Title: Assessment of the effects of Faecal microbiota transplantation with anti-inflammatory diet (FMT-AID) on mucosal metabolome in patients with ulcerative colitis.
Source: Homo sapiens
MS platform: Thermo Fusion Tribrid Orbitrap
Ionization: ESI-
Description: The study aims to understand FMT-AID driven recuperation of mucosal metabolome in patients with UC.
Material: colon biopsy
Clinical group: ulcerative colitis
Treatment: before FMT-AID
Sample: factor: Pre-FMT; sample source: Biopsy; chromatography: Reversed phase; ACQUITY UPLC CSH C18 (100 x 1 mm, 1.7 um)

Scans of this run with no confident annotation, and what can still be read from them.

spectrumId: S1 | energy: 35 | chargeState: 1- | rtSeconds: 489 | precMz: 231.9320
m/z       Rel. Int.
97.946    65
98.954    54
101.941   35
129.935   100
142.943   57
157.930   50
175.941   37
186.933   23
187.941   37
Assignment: Reads as inorganic or metal-containing ion. Confidence 0.80.

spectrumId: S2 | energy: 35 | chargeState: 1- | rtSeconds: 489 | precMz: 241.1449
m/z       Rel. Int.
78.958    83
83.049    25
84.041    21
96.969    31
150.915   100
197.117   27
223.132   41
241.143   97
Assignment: Tentative composition C13H21O4-. The spectrum may be mixed.

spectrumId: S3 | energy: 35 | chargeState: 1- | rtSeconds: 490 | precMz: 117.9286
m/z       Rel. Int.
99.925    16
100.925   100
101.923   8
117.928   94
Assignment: Reads as inorganic or metal-containing ion. This scan alone may not settle the call. Confidence 0.78.

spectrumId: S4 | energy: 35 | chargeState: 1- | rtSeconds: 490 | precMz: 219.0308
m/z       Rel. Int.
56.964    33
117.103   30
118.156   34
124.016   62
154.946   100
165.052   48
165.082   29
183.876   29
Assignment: Tentative composition C11H7O5-. This scan alone may not settle the call. Some main peaks are unassigned, so the spectrum may be mixed.

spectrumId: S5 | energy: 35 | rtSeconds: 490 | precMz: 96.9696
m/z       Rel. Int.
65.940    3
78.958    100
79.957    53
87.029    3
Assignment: Reads as inorganic or metal-containing ion. Confidence 0.65. The spectrum may be mixed.

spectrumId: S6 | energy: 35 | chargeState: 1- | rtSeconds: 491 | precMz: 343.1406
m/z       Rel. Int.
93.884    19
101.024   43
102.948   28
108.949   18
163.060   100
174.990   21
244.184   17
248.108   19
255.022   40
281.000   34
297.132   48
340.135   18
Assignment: Tentative composition C16H23O8-.

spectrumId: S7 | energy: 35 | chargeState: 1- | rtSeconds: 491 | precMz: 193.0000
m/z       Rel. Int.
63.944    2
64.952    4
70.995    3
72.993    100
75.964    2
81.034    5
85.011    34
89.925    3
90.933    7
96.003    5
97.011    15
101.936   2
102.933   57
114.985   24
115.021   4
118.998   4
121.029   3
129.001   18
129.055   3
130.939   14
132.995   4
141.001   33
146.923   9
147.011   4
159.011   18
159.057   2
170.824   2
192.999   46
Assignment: Precursor loses H2S to 159.011.

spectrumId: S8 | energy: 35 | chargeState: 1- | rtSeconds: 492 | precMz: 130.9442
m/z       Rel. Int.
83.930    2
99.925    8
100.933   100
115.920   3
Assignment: Reads as inorganic or metal-containing ion. Confidence 0.80.

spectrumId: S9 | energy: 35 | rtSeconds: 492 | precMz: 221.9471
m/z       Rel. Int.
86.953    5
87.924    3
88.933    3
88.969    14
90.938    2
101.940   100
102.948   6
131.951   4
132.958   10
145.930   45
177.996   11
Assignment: Reads as inorganic or metal-containing ion. Confidence 0.80.

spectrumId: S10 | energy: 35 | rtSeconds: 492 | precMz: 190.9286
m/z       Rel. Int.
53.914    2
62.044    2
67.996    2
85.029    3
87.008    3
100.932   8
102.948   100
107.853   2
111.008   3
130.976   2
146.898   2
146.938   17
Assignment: Reads as inorganic or metal-containing ion. Confidence 0.80.

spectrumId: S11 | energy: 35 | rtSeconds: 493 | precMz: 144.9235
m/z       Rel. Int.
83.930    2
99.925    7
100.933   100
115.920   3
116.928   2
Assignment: Reads as inorganic or metal-containing ion. Confidence 0.80.

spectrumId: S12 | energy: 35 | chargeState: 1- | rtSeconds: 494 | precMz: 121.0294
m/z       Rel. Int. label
53.007    4
66.044    5
92.026    24        C6H4O-•
121.029   100       C7H5O2- precursor
Assignment: Likely formula C7H6O2 ([M-H]-, ion C7H5O2-). Confidence 0.81.
Possible structures for C7H6O2 [M-H]- (probability): 4-hydroxybenzaldehyde, O=Cc1ccc(O)cc1, p=0.38 | 2-Hydroxybenzaldehyde, O=Cc1ccccc1O, p=0.13 | 3-Hydroxybenzaldehyde, O=Cc1cccc(O)c1, p=0.05 | something else, p=0.44

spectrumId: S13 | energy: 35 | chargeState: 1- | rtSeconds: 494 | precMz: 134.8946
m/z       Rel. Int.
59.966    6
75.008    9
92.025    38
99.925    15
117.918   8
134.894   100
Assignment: Reads as inorganic or metal-containing ion. This scan alone may not settle the call. Confidence 0.78.

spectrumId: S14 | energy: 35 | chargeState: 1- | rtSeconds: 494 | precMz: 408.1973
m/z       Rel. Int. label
94.963    6
130.087   53        C6H12NO2-
141.869   6
164.071   9         C9H10NO2-
188.119   5
216.138   8         C14H18NO-
217.134   7         C13H17N2O-
244.948   5
277.100   20        C14H17N2O2S-
301.982   6
376.158   6
408.193   100       C20H30N3O4S- precursor
Assignment: Ion formula C20H30N3O4S-; adduct and structure open. Class: Polypeptides. This scan alone may not settle the call. Confidence 0.97.

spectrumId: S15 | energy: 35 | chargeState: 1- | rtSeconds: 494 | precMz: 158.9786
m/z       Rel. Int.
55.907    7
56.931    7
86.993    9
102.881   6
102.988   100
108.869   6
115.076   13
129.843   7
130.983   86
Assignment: Reads as magnesium adduct ion (MgC3H3O6-). Confidence 0.86.

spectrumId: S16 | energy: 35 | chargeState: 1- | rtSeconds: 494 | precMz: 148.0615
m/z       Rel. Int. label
70.029    60        C3H4NO-
75.978    17
86.068    21
120.066   100       C4H10NO3-
Assignment: Tentative composition C5H10NO4-. Confidence 0.90.

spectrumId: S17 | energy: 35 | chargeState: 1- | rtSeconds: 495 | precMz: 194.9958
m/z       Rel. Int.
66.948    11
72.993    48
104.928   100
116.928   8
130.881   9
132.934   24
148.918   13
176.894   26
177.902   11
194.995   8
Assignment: Reads as inorganic or metal-containing ion. Confidence 0.80.

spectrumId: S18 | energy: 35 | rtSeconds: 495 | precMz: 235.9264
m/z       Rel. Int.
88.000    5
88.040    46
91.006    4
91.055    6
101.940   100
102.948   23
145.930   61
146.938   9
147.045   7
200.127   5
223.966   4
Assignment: Reads as inorganic or metal-containing ion. Confidence 0.80.

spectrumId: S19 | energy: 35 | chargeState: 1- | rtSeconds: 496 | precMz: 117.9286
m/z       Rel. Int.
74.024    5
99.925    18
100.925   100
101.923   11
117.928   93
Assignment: Reads as inorganic or metal-containing ion. This scan alone may not settle the call. Confidence 0.78.
